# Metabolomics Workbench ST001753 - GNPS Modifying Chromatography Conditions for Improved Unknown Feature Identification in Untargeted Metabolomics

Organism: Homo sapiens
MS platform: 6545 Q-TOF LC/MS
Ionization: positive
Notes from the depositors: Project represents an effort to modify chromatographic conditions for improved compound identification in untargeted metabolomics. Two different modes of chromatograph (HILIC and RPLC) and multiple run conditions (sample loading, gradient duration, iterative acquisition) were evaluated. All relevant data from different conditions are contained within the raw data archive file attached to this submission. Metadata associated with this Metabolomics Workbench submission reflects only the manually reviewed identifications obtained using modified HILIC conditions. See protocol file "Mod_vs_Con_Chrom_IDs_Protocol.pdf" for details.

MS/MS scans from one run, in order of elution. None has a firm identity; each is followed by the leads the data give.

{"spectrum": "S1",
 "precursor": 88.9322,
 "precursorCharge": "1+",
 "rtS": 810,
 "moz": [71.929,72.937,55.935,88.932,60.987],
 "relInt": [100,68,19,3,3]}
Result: Likely inorganic or metal-containing ion. Estimated probability 0.80.

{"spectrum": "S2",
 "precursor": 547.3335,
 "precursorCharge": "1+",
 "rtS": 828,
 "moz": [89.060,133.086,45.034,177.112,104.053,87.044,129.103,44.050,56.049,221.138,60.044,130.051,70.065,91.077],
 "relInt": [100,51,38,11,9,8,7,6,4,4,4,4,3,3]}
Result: [M+H]+ of C24H50O13; best candidate, uncertain: dodecaethylene glycol, OCCOCCOCCOCCOCCOCCOCCOCCOCCOCCOCCOCCO. Estimated probability 0.52.
Annotated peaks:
  221.138 C10H21O5+
  177.112 C8H17O4+
  133.086 C6H13O3+
  89.060 C4H9O2+
  87.044 C4H7O2+
  45.034 C2H5O+
Candidates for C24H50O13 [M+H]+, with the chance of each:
  dodecaethylene glycol, OCCOCCOCCOCCOCCOCCOCCOCCOCCOCCOCCOCCO: 52%
  none of these: 48%

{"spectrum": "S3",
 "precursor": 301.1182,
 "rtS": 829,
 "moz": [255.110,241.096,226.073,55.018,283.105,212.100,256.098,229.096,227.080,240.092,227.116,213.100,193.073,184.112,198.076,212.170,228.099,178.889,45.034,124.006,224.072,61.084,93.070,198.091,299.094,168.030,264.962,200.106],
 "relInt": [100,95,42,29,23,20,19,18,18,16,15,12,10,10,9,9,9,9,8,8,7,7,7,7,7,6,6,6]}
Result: Ion C16H17N2O4+, likely [M+H]+ of C16H16N2O4; structure open. Estimated probability 0.91.
Annotated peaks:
  256.098 C15H14NO3+
  241.096 C14H13N2O2+
  229.096 C13H13N2O2+
  227.080 C13H11N2O2+
  226.073 C13H10N2O2+•
  200.106 C13H14NO+
  198.091 C13H12NO+
  198.076 C9H12NO4+
  184.112 C13H14N+
  168.030 C7H6NO4+
  93.070 C7H9+
  55.018 C3H3O+
  45.034 C2H5O+

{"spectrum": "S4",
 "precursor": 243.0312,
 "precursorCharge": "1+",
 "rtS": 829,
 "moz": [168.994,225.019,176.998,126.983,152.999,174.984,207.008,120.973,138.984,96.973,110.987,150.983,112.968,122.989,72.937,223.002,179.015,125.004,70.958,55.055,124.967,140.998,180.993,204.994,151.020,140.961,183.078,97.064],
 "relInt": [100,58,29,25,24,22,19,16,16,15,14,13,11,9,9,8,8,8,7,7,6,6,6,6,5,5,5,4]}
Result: Reads as iron adduct ion (FeC10H14NONa+). Estimated probability 0.87.

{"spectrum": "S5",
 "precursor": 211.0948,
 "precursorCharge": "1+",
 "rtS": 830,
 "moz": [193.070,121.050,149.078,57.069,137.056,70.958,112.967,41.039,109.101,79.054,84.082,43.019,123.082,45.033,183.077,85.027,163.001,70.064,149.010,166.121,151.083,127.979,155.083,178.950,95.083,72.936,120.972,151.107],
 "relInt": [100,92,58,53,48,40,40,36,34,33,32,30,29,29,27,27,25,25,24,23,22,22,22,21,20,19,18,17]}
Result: Fragments with one fitting formula: 109.101 C8H13+, 79.054 C6H7+, 57.069 C4H9+, 45.033 C2H5O+, 41.039 C3H5+.

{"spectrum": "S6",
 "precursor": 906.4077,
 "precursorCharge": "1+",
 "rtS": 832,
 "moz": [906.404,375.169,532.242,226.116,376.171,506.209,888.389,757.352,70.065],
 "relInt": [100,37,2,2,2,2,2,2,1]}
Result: [M+H]+ of C37H63N9O13S2; a weak lead is CSCCC(NC(=O)C(CCC(N)=O)NC(=O)C1CCCN1C(=O)C(CCSC)NC(=O)C(CC(=O)O)NC(=O)C(NC(=O)C(CC(C)C)NC(=O)C(C)N)C(C)O)C(=O)O or something close to it. Likely class: Polypeptides. Estimated probability 0.51.
Annotated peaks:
  906.404 C37H64N9O13S2+ precursor
  888.389 C37H62N9O12S2+
Candidates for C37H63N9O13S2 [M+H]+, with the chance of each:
  CSCCC(NC(=O)C(CCC(N)=O)NC(=O)C1CCCN1C(=O)C(CCSC)NC(=O)C(CC(=O)O)NC(=O)C(NC(=O)C(CC(C)C)NC(=O)C(C)N)C(C)O)C(=O)O: 38%
  none of these: 62%

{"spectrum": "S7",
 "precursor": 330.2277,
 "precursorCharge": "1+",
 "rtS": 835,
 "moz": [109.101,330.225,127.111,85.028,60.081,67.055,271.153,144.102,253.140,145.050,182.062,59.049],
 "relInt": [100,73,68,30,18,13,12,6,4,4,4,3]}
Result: Ion C17H32NO5+, likely [M+H]+ of C17H31NO5; structure open. Estimated probability 0.90.
Annotated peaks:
  330.225 C17H32NO5+ precursor
  271.153 C14H23O5+
  144.102 C7H14NO2+
  127.111 C8H15O+
  109.101 C8H13+
  85.028 C4H5O2+
  67.055 C5H7+
  60.081 C3H10N+

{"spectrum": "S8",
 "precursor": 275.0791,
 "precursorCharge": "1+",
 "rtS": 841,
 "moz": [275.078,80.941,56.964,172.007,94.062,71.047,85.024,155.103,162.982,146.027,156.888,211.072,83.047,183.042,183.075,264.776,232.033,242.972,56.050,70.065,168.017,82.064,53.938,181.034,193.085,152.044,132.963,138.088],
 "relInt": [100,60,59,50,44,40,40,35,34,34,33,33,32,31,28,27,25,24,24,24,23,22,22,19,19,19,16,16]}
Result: Fragments with one fitting formula: 70.065 C4H8N+, 56.050 C3H6N+.

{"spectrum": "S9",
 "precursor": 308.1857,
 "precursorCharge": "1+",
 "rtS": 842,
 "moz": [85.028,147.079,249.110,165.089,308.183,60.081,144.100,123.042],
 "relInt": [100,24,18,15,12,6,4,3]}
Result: Ion formula probably C17H26NO4+. The call may need more than this one scan. Estimated probability 0.68.
Annotated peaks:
  308.183 C17H26NO4+ precursor
  85.028 C4H5O2+
  60.081 C3H10N+

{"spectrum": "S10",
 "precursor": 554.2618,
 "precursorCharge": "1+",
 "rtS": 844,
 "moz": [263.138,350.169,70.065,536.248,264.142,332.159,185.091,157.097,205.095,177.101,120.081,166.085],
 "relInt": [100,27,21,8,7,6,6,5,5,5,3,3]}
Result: [M+H]+ of C28H35N5O7; probably NCC(=O)NC(Cc1ccccc1)C(=O)NC(CO)C(=O)N1CCCC1C(=O)NC(Cc1ccccc1)C(=O)O or a near isomer. Likely class: Polypeptides. Estimated probability 0.77.
Annotated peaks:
  536.248 C28H34N5O6+
  350.169 C17H24N3O5+
  332.159 C17H22N3O4+
  263.138 C14H19N2O3+
  185.091 C8H13N2O3+
  177.101 C10H13N2O+
  157.097 C7H13N2O2+
  70.065 C4H8N+
Candidates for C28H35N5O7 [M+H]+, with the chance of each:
  NCC(=O)NC(Cc1ccccc1)C(=O)NC(CO)C(=O)N1CCCC1C(=O)NC(Cc1ccccc1)C(=O)O: 77%
  none of these: 23%

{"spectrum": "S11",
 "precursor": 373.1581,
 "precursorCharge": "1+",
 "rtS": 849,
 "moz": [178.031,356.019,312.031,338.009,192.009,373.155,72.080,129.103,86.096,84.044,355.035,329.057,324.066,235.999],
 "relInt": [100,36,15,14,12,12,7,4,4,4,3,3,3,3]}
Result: [M+H]+ of C20H24N2O3S, probably Desacetyldiltiazem, COc1ccc(C2Sc3ccccc3N(CCN(C)C)C(=O)C2O)cc1. Estimated probability 0.81.
Annotated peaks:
  373.155 C20H25N2O3S+ precursor
  178.031 C9H8NOS+
  86.096 C5H12N+
  72.080 C4H10N+ from *CCN(C)C
Candidates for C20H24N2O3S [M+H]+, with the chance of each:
  Desacetyldiltiazem, COc1ccc(C2Sc3ccccc3N(CCN(C)C)C(=O)C2O)cc1: 81%
  none of these: 19%

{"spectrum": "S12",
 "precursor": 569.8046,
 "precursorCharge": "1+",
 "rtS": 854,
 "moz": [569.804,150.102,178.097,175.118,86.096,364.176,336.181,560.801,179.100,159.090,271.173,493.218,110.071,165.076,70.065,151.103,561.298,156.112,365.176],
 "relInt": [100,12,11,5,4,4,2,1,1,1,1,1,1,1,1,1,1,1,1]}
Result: Fragments with one fitting formula: 150.102 C8H12N3+, 86.096 C5H12N+, 70.065 C4H8N+.

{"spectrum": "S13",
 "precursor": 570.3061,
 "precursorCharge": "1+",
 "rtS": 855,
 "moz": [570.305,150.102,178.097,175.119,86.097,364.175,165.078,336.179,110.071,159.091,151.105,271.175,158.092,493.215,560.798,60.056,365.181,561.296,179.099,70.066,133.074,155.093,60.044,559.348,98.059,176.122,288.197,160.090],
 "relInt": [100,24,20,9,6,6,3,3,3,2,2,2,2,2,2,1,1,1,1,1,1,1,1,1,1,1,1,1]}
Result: Fragments with one fitting formula: 159.091 C10H11N2+, 158.092 C6H12N3O2+, 110.071 C5H8N3+, 86.097 C5H12N+.

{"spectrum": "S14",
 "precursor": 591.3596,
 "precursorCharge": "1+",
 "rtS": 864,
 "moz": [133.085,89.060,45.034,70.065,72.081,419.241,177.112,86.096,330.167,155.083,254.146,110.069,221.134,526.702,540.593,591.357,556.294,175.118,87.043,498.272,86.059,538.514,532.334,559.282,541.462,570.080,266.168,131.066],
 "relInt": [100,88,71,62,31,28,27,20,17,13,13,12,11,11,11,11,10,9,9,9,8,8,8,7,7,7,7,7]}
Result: Fragments with one fitting formula: 89.060 C4H9O2+, 87.043 C4H7O2+, 86.096 C5H12N+, 72.081 C4H10N+, 70.065 C4H8N+, 45.034 C2H5O+.

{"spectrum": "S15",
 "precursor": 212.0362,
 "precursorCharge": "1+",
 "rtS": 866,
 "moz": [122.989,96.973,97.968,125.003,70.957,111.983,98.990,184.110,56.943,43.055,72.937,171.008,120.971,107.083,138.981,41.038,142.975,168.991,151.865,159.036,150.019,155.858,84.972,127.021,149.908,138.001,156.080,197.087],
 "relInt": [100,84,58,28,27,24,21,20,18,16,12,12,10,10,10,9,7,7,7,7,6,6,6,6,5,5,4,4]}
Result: Likely inorganic or metal-containing ion. Estimated probability 0.80.

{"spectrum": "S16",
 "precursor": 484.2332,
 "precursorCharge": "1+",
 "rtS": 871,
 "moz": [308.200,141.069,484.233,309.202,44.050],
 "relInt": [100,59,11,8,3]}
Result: [M+H]+ of C27H33NO7; a weak lead is CN(CC=CC#CC(C)(C)COC1OC(C(=O)O)C(O)C(O)C1O)Cc1cccc2ccccc12 or something close to it. Estimated probability 0.64.
Annotated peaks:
  484.233 C27H34NO7+ precursor
  308.200 C21H26NO+
  141.069 C11H9+
Candidates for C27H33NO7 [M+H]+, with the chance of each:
  CN(CC=CC#CC(C)(C)COC1OC(C(=O)O)C(O)C(O)C1O)Cc1cccc2ccccc12: 64%
  none of these: 36%

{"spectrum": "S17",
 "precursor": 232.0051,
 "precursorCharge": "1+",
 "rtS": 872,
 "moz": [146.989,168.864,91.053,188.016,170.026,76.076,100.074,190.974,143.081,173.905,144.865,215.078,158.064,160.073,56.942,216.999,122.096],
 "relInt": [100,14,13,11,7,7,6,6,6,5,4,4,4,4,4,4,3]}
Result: Neutral losses: CO2 to 188.016.

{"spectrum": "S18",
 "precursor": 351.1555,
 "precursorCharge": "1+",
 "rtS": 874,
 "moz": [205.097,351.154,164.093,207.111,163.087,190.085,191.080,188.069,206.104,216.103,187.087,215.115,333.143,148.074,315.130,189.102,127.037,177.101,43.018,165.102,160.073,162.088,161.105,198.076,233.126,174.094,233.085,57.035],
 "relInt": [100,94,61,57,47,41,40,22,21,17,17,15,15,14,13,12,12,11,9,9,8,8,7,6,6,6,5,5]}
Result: Ion formula probably C17H23N2O6+. The call may need more than this one scan. Estimated probability 0.56.
Annotated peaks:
  351.154 C17H23N2O6+ precursor
  333.143 C17H21N2O5+
  216.103 C13H14NO2+
  207.111 C11H15N2O2+
  206.104 C11H14N2O2+•
  205.097 C11H13N2O2+
  198.076 C9H12NO4+
  191.080 C10H11N2O2+
  190.085 C11H12NO2+
  189.102 C11H13N2O+
  188.069 C11H10NO2+
  187.087 C11H11N2O+
  177.101 C10H13N2O+
  165.102 C9H13N2O+
  164.093 C9H12N2O+•
  163.087 C9H11N2O+
  43.018 C2H3O+

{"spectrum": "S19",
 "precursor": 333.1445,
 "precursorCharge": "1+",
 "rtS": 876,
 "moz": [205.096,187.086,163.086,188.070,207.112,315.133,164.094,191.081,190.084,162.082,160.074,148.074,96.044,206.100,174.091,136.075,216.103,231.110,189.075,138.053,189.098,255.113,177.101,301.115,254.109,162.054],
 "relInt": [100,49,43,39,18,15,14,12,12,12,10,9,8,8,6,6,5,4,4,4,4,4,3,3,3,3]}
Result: Reads as calcium adduct ion (CaC11H25N4O5+). Estimated probability 0.60.
